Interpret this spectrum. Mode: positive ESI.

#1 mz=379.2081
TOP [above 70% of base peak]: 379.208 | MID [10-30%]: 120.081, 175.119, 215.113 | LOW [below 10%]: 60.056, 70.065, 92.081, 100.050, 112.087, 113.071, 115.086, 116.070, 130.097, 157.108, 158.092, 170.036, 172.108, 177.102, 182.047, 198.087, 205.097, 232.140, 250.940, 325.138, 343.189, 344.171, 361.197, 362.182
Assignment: [M+H]+ of C17H26N6O4; a weak lead is Phe-Gly-Arg, NC(N)=NCCCC(NC(=O)CNC(=O)C(N)Cc1ccccc1)C(=O)O or something close to it. Class: Polypeptides. RT = 419 s.
Candidates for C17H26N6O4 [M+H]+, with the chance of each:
67% Phe-Gly-Arg, NC(N)=NCCCC(NC(=O)CNC(=O)C(N)Cc1ccccc1)C(=O)O
33% none of these
Peak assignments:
70.065 C4H8N+
100.050 C3H6N3O+
112.087 C5H10N3+
115.086 C5H11N2O+
116.070 C5H10NO2+
120.081 C8H10N+
158.092 C6H12N3O2+
172.108 C7H14N3O2+
175.119 C6H15N4O2+
177.102 C10H13N2O+
205.097 C11H13N2O2+ (C6H14N4O2 lost)
215.113 C8H15N4O3+ (C9H12N2O lost)
232.140 C8H18N5O3+ (C9H9NO lost)
344.171 C17H22N5O3+ (H2O + NH3 lost)
361.197 C17H25N6O3+ (H2O lost)
362.182 C17H24N5O4+ (NH3 lost)
379.208 C17H27N6O4+ (precursor)

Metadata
Source: Homo sapiens
Preparation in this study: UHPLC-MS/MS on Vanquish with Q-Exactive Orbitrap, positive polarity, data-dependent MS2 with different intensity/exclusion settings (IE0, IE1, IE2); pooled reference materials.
Run details: method: LC-MS/MS positive, data-dependent MS2 setting IE2; material: vaginal fluid
Project: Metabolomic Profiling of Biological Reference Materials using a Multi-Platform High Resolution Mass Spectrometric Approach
